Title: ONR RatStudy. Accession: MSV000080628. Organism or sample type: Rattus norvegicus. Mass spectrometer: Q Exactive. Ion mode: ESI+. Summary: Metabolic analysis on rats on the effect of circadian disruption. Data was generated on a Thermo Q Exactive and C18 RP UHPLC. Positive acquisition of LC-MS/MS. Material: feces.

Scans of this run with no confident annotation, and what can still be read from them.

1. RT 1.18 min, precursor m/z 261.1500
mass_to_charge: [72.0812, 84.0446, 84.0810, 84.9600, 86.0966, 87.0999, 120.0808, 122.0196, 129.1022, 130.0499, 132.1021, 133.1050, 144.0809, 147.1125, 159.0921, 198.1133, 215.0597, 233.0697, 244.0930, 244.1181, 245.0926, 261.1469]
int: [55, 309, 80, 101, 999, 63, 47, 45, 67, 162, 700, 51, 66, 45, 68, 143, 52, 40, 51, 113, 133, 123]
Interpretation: Small ions: 72.0812 C4H10N+. No formula scored well. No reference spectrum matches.

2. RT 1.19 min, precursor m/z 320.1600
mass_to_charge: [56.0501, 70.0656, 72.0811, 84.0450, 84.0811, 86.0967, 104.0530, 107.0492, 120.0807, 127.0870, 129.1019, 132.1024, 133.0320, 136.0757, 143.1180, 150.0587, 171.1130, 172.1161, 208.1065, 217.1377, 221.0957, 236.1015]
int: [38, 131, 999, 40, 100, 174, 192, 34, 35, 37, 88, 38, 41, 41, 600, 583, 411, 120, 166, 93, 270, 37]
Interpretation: Small ions: 86.0967 C5H12N+, 84.0811 C5H10N+, 72.0811 C4H10N+, 70.0656 C4H8N+. No formula scored well. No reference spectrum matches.

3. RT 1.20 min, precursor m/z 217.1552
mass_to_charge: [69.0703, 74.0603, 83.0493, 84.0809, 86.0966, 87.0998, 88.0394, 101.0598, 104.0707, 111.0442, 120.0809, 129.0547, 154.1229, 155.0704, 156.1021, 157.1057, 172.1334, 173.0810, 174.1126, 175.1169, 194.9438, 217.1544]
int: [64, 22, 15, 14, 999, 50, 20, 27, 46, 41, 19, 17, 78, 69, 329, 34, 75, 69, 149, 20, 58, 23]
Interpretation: C10H21N2O3+; most likely C10H20N2O3 as [M+H]+. No structure assigned.
Assigned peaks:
- 69.0703 C5H9+ loss of C5H12N2O3
- 86.0966 C5H12N+ loss of C5H9NO3
- 104.0707 C4H10NO2+ loss of C6H11NO
- 111.0442 C6H7O2+ loss of C4H14N2O
- 154.1229 C9H16NO+ loss of CH5NO2
- 156.1021 C8H14NO2+ loss of C2H7NO
- 172.1334 C9H18NO2+ loss of CH3NO
- 174.1126 C8H16NO3+ loss of C2H5N
- 217.1544 C10H21N2O3+ (precursor)

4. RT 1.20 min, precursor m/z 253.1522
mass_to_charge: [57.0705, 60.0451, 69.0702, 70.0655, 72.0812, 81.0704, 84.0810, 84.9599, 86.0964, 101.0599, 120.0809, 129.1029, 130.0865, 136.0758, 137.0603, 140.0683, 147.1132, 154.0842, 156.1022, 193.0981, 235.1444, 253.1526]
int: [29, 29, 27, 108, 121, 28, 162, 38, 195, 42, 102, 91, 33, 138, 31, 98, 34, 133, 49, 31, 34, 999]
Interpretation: Best ion formula, uncertain: C11H22N2NaO3+.
Assigned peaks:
- 57.0705 C4H9+ loss of C7H13N2NaO3
- 60.0451 C2H6NO+ loss of C9H16NNaO2
- 69.0702 C5H9+ loss of C6H13N2NaO3
- 70.0655 C4H8N+ loss of C7H14NNaO3
- 72.0812 C4H10N+ loss of C7H12NNaO3
- 81.0704 C6H9+ loss of C5H13N2NaO3
- 84.0810 C5H10N+ loss of C6H12NNaO3
- 86.0964 C5H12N+ loss of C6H10NNaO3
- 101.0599 C5H9O2+ loss of C6H13N2NaO
- 120.0809 C8H10N+ loss of C3H12NNaO3
- 129.1029 C6H13N2O+ loss of C5H9NaO2
- 130.0865 C6H12NO2+ loss of C5H10NNaO
- 136.0758 C8H10NO+ loss of C3H12NNaO2
- 137.0603 C8H9O2+ loss of C3H13N2NaO
- 140.0683 C5H11NNaO2+ loss of C6H11NO
- 147.1132 C6H15N2O2+ loss of C5H7NaO
- 154.0842 C6H13NNaO2+ loss of C5H9NO
- 156.1022 C8H14NO2+ loss of C3H8NNaO
- 253.1526 C11H22N2NaO3+ (precursor)

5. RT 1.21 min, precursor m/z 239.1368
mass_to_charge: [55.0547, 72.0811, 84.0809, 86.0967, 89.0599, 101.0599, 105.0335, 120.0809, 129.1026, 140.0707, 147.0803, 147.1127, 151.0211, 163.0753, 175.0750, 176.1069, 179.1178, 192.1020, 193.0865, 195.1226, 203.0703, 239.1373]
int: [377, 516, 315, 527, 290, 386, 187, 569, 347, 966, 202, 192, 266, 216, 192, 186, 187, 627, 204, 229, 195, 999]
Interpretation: C10H20N2NaO3+; most likely C10H20N2O3 as [M+Na]+. No structure assigned. Class: Carboxylic acids and derivatives. This ion alone may not settle the call.
Assigned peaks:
- 55.0547 C4H7+ loss of C6H13N2NaO3
- 72.0811 C4H10N+ loss of C6H10NNaO3
- 84.0809 C5H10N+ loss of C5H10NNaO3
- 86.0967 C5H12N+ loss of C5H8NNaO3
- 89.0599 C4H9O2+ loss of C6H11N2NaO
- 101.0599 C5H9O2+ loss of C5H11N2NaO
- 105.0335 C7H5O+ loss of C3H15N2NaO2
- 120.0809 C8H10N+ loss of C2H10NNaO3
- 129.1026 C6H13N2O+ loss of C4H7NaO2
- 140.0707 C7H10NO2+ loss of C3H10NNaO
- 147.0803 C10H11O+ loss of H9N2NaO2
- 147.1127 C6H15N2O2+ loss of C4H5NaO
- 179.1178 C10H15N2O+ loss of H5NaO2
- 239.1373 C10H20N2NaO3+ (precursor)

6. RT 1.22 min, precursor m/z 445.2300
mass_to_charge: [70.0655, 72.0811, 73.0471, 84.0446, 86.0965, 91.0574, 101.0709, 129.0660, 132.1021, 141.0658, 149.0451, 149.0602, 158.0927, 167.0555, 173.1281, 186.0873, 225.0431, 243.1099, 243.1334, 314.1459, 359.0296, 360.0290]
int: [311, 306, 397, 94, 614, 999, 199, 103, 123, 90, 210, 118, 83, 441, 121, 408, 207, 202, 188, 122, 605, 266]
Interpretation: Small ions: 141.0658 C6H9N2O2+, 101.0709 C4H9N2O+, 86.0965 C5H12N+, 84.0446 C4H6NO+, 72.0811 C4H10N+, 70.0655 C4H8N+. No formula scored well. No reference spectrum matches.

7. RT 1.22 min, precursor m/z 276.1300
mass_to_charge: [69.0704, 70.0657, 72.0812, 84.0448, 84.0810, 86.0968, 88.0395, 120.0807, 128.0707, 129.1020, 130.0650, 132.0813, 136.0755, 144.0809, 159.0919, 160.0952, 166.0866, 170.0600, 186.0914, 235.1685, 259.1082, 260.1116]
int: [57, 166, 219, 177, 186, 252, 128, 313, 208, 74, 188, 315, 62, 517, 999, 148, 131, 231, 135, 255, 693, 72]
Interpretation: Small ions: 120.0807 C8H10N+, 72.0812 C4H10N+, 70.0657 C4H8N+, 69.0704 C5H9+. No formula scored well. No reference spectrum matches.

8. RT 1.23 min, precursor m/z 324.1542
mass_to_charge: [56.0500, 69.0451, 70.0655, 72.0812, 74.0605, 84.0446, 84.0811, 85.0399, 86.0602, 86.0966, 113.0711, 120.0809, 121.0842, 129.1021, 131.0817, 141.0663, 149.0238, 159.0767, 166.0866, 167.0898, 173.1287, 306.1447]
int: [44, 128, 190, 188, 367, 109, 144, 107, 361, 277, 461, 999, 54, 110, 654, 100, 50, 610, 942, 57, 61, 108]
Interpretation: Tentatively Gly-Thr-Phe, CC(O)C(NC(=O)CN)C(=O)NC(Cc1ccccc1)C(=O)O or a related isomer (C15H21N3O5, [M+H]+).
Assigned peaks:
- 56.0500 C3H6N+
- 69.0451 C3H5N2+
- 70.0655 C4H8N+
- 72.0812 C4H10N+
- 74.0605 C3H8NO+
- 84.0446 C4H6NO+
- 84.0811 C5H10N+
- 85.0399 C3H5N2O+
- 86.0602 C4H8NO+
- 86.0966 C5H12N+
- 113.0711 C5H9N2O+
- 120.0809 C8H10N+
- 129.1021 C6H13N2O+ loss of C9H9NO4
- 131.0817 C5H11N2O2+ loss of C10H11NO3
- 141.0663 C6H9N2O2+ loss of C9H13NO3
- 149.0238 C8H5O3+ loss of C7H17N3O2
- 159.0767 C6H11N2O3+ loss of C9H11NO2
- 166.0866 C9H12NO2+ loss of C6H10N2O3
- 173.1287 C8H17N2O2+ loss of C7H5NO3
- 306.1447 C15H20N3O4+ loss of H2O
Structure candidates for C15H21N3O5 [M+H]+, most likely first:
- Gly-Thr-Phe, CC(O)C(NC(=O)CN)C(=O)NC(Cc1ccccc1)C(=O)O (0.63)
- Thr-Gly-Phe, CC(O)C(N)C(=O)NCC(=O)NC(Cc1ccccc1)C(=O)O (0.05)
- something else (0.32)

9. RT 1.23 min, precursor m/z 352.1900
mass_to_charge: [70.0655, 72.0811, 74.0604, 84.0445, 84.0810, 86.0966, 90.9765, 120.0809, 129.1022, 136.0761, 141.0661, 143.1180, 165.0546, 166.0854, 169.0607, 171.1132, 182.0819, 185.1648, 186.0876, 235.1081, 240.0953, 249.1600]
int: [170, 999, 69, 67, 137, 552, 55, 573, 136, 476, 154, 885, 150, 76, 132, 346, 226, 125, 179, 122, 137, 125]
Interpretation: C17H26N3O5+; most likely C17H25N3O5 as [M+H]+. No structure assigned.
Assigned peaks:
- 70.0655 C4H8N+
- 72.0811 C4H10N+
- 74.0604 C3H8NO+
- 84.0445 C4H6NO+
- 84.0810 C5H10N+
- 86.0966 C5H12N+
- 120.0809 C8H10N+
- 129.1022 C6H13N2O+
- 136.0761 C8H10NO+
- 141.0661 C6H9N2O2+
- 143.1180 C7H15N2O+
- 165.0546 C9H9O3+ loss of C8H17N3O2
- 166.0854 C9H12NO2+ loss of C8H14N2O3
- 169.0607 C7H9N2O3+ loss of C10H17NO2
- 171.1132 C8H15N2O2+ loss of C9H11NO3
- 182.0819 C9H12NO3+ loss of C8H14N2O2
- 185.1648 C10H21N2O+ loss of C7H5NO4
- 186.0876 C7H12N3O3+ loss of C10H14O2
- 235.1081 C12H15N2O3+ loss of C5H11NO2
- 249.1600 C14H21N2O2+ loss of C3H5NO3

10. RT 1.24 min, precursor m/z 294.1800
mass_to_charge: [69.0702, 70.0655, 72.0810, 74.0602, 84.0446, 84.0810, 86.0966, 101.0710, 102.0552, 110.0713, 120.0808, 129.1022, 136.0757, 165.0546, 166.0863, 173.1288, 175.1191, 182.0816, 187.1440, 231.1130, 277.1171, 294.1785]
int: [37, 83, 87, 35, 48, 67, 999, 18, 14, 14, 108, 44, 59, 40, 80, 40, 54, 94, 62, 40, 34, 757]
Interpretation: Small ions: 120.0808 C8H10N+, 86.0966 C5H12N+, 84.0810 C5H10N+, 72.0810 C4H10N+, 70.0655 C4H8N+. Ranked ion formulas (unconfirmed): C15H24N3O3+, score 0.12. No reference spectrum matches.

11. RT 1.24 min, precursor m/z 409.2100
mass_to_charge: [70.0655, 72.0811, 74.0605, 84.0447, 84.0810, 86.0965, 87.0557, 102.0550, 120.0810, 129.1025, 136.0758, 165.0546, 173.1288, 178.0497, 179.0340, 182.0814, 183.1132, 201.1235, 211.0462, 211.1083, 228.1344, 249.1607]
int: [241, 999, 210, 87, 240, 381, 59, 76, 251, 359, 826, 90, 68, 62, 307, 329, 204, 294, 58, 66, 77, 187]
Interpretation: Tentatively Val-Gln-Tyr, CC(C)C(N)C(=O)NC(CCC(N)=O)C(=O)NC(Cc1ccc(O)cc1)C(=O)O or a related isomer (C19H28N4O6, [M+H]+). Class: Polypeptides.
Assigned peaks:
- 70.0655 C4H8N+
- 72.0811 C4H10N+
- 74.0605 C3H8NO+
- 84.0447 C4H6NO+
- 84.0810 C5H10N+
- 86.0965 C5H12N+
- 87.0557 C3H7N2O+
- 102.0550 C4H8NO2+
- 120.0810 C8H10N+
- 129.1025 C6H13N2O+
- 136.0758 C8H10NO+
- 165.0546 C9H9O3+
- 173.1288 C8H17N2O2+
- 178.0497 C9H8NO3+
- 179.0340 C9H7O4+
- 182.0814 C9H12NO3+
- 183.1132 C9H15N2O2+
- 201.1235 C9H17N2O3+
- 211.0462 C7H7N4O4+ loss of C12H22O2
- 211.1083 C10H15N2O3+ loss of C9H14N2O3
- 228.1344 C10H18N3O3+ loss of C9H11NO3
- 249.1607 C14H21N2O2+ loss of C5H8N2O4
Structure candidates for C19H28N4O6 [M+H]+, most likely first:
- Val-Gln-Tyr, CC(C)C(N)C(=O)NC(CCC(N)=O)C(=O)NC(Cc1ccc(O)cc1)C(=O)O (0.41)
- something else (0.59)

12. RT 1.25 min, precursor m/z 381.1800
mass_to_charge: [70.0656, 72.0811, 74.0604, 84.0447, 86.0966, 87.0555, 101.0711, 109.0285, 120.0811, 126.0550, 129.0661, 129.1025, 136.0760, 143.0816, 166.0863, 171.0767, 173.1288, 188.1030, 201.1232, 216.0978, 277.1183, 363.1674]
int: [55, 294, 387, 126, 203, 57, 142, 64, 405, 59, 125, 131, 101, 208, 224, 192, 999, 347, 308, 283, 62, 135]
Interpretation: Likely Asn-Thr-Phe, CC(O)C(NC(=O)C(N)CC(N)=O)C(=O)NC(Cc1ccccc1)C(=O)O or a close isomer (C17H24N4O6, [M+H]+). Class: Polypeptides.
Assigned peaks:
- 70.0656 C4H8N+
- 72.0811 C4H10N+
- 74.0604 C3H8NO+
- 84.0447 C4H6NO+
- 86.0966 C5H12N+
- 87.0555 C3H7N2O+
- 101.0711 C4H9N2O+
- 109.0285 C6H5O2+
- 120.0811 C8H10N+
- 126.0550 C6H8NO2+
- 129.0661 C5H9N2O2+
- 129.1025 C6H13N2O+
- 136.0760 C8H10NO+
- 143.0816 C6H11N2O2+
- 166.0863 C9H12NO2+
- 171.0767 C7H11N2O3+
- 173.1288 C8H17N2O2+
- 188.1030 C7H14N3O3+ loss of C10H11NO3
- 201.1232 C9H17N2O3+ loss of C8H8N2O3
- 216.0978 C8H14N3O4+ loss of C9H11NO2
- 277.1183 C14H17N2O4+ loss of C3H8N2O2
- 363.1674 C17H23N4O5+ loss of H2O
Structure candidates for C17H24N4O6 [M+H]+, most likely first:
- Asn-Thr-Phe, CC(O)C(NC(=O)C(N)CC(N)=O)C(=O)NC(Cc1ccccc1)C(=O)O (0.71)
- something else (0.29)

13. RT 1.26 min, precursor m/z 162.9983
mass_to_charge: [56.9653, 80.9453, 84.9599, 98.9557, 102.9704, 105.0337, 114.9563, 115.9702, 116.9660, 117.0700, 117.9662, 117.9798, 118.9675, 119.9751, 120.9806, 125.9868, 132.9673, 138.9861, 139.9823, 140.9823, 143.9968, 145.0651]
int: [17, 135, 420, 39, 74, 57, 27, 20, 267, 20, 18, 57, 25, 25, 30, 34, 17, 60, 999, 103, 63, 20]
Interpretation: Reads as inorganic or metal-containing ion. A better scan would help confirm this.

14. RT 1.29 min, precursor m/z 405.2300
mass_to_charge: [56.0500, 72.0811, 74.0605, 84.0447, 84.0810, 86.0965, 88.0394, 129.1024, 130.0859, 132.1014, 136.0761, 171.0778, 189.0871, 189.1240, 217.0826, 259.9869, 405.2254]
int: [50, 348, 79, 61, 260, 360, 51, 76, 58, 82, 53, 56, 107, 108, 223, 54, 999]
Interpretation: Best ion formula, uncertain: C24H29N4O2+. A better scan would help confirm this.
Assigned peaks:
- 56.0500 C3H6N+
- 72.0811 C4H10N+
- 74.0605 C3H8NO+
- 84.0447 C4H6NO+
- 84.0810 C5H10N+
- 86.0965 C5H12N+
- 88.0394 C3H6NO2+
- 129.1024 C6H13N2O+
- 130.0859 C6H12NO2+
- 132.1014 C6H14NO2+
- 136.0761 C8H10NO+
- 405.2254 C24H29N4O2+ (precursor)
Structure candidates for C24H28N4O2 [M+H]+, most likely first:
- CCCN1CC=C2C(C#N)(C#N)C(N)=C(C)C(c3ccc(C(=O)OC)cc3)C2(C)C1 (0.31)
- something else (0.69)

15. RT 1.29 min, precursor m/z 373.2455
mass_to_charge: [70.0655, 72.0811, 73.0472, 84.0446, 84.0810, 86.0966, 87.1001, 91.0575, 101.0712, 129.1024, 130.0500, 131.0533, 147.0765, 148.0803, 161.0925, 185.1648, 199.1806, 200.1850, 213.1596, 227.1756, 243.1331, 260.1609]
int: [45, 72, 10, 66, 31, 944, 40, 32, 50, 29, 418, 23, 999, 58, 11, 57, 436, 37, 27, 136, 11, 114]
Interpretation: Tentatively Ile-Ile-Gln, CCC(C)C(N)C(=O)NC(C(=O)NC(CCC(N)=O)C(=O)O)C(C)CC or a related isomer (C17H32N4O5, [M+H]+).
Assigned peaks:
- 70.0655 C4H8N+
- 72.0811 C4H10N+
- 84.0446 C4H6NO+
- 86.0966 C5H12N+
- 101.0712 C4H9N2O+
- 130.0500 C5H8NO3+
- 147.0765 C5H11N2O3+
- 185.1648 C10H21N2O+ loss of C7H12N2O4
- 199.1806 C11H23N2O+ loss of C6H10N2O4
- 227.1756 C12H23N2O2+ loss of C5H10N2O3
- 260.1609 C11H22N3O4+ loss of C6H11NO
Structure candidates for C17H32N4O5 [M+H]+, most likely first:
- Ile-Ile-Gln, CCC(C)C(N)C(=O)NC(C(=O)NC(CCC(N)=O)C(=O)O)C(C)CC (0.12)
- Ile-Leu-Gln, CCC(C)C(N)C(=O)NC(CC(C)C)C(=O)NC(CCC(N)=O)C(=O)O (0.04)
- Leu-Leu-Gln, CC(C)CC(N)C(=O)NC(CC(C)C)C(=O)NC(CCC(N)=O)C(=O)O (0.03)
- something else (0.81)
